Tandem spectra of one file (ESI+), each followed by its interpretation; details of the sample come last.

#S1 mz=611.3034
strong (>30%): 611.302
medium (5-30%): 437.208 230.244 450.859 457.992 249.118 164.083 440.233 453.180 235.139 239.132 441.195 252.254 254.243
Ion formula C29H48NaO12+; adduct and structure open. This ion alone may not settle the call. Much of the strong signal is not assigned to this ion. Elutes at 310 s.

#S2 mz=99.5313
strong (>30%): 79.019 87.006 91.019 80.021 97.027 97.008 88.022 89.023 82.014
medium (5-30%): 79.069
Formula: undetermined. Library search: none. Elutes at 310 s.

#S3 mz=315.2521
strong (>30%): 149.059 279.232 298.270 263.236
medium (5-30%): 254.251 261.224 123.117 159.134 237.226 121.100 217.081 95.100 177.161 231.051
Ion formula probably C18H35O4+. This scan alone may not settle the call. Much of the strong signal is not assigned to this ion. Elutes at 312 s.

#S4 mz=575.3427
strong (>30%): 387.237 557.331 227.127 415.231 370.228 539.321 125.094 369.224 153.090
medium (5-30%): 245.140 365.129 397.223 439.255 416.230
C29H51O11+; most likely C29H50O11 as [M+H]+. No structure assigned. Elutes at 315 s.
Peak assignments: 557.331: C29H49O10+; 539.321: C29H47O9+; 439.255: C20H39O10+; 415.231: C21H35O8+; 397.223: C21H33O7+; 387.237: C20H35O7+; 369.224: C20H33O6+; 245.140: C12H21O5+; 227.127: C12H19O4+; 153.090: C9H13O2+

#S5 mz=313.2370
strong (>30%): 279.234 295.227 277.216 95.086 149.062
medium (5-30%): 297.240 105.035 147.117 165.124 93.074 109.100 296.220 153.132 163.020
Ion formula C18H33O4+; adduct and structure open. Much of the strong signal is not assigned to this ion. Elutes at 318 s.

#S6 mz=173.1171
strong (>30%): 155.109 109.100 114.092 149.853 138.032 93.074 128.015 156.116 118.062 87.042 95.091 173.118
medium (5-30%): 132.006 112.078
C9H17O3+; most likely C9H16O3 as [M+H]+. No structure assigned. Elutes at 328 s.

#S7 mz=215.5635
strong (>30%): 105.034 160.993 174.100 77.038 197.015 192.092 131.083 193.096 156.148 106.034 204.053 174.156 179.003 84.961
Formula: undetermined. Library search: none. Elutes at 336 s.

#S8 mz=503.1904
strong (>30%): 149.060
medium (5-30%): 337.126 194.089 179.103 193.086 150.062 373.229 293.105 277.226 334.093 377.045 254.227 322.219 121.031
C26H31O10+; most likely C26H30O10 as [M+H]+. No structure assigned. This scan alone may not settle the call. Elutes at 341 s.
Chance of each structure for C26H30O10 [M+H]+: O=C(CCC(=O)OCCOCCOC(=O)c1ccccc1)OCCOCCOC(=O)c1ccccc1 (in silico) (0.20); something else (0.80)
Peak assignments: 293.105: C15H17O6+; 193.086: C11H13O3+; 149.060: C9H9O2+

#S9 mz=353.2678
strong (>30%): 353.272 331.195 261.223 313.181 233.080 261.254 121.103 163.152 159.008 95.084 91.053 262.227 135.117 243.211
Ion formula probably C21H37O4+. This scan alone may not settle the call. Much of the strong signal is not assigned to this ion. Elutes at 342 s.

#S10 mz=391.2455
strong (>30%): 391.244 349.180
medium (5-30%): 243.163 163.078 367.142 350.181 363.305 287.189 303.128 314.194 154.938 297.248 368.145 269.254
Ion formula probably C21H36NaO5+. This ion alone may not settle the call. Much of the strong signal is not assigned to this ion. Elutes at 354 s.

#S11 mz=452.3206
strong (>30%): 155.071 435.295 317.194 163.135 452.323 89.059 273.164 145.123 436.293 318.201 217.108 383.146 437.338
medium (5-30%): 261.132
Ion formula probably C22H46NO8+. Elutes at 367 s.

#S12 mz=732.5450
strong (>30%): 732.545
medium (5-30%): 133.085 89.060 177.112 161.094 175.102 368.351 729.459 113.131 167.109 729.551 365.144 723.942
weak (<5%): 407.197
Ion formula probably C36H78NO13+. Elutes at 390 s.

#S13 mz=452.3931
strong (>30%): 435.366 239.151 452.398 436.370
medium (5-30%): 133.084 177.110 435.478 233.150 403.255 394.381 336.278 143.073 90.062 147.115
Ion formula C24H54NO6+; adduct and structure open. This scan alone may not settle the call. Elutes at 424 s.

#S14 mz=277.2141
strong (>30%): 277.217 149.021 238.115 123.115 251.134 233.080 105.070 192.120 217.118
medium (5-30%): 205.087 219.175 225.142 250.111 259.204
Ion formula C16H30NaO2+; adduct and structure open. This ion alone may not settle the call. Much of the strong signal is not assigned to this ion. Elutes at 438 s.

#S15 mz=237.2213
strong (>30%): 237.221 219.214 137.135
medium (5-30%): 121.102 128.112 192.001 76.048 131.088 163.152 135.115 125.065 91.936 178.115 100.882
Ion formula probably C16H29O+. Much of the strong signal is not assigned to this ion. Elutes at 439 s.

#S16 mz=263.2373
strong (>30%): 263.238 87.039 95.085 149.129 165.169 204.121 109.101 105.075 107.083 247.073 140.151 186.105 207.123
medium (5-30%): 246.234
Ion formula probably C18H31O+. Much of the strong signal is not assigned to this ion. Elutes at 446 s.

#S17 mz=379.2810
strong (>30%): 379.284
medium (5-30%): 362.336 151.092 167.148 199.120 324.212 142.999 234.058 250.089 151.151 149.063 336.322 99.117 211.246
Ion formula probably C21H40NaO4+. This ion alone may not settle the call. Much of the strong signal is not assigned to this ion. Elutes at 449 s.

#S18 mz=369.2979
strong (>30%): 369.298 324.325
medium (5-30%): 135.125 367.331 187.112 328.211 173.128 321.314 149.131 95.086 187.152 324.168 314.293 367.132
Ion formula probably C20H42NaO4+. This ion alone may not settle the call. Elutes at 451 s.

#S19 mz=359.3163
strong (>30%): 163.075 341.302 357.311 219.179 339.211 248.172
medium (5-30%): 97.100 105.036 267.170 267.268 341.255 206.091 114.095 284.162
Ion formula probably C21H43O4+. Much of the strong signal is not assigned to this ion. Elutes at 477 s.

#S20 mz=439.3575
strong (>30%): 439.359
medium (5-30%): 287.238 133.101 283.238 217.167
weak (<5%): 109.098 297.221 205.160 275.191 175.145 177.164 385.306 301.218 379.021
Ion formula probably C30H47O2+. Elutes at 505 s.

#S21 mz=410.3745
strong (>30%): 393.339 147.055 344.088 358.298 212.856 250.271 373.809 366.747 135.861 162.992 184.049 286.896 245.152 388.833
Formula: undetermined. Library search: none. Elutes at 598 s.

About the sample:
Organism: Homo sapiens
Acquired on: maXis (Bruker Daltonics maXis series)
Preparation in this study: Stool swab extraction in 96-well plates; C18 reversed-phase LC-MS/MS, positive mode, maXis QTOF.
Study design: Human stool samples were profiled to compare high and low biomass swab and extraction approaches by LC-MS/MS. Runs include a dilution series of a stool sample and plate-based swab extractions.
Sample: material: human stool
Project: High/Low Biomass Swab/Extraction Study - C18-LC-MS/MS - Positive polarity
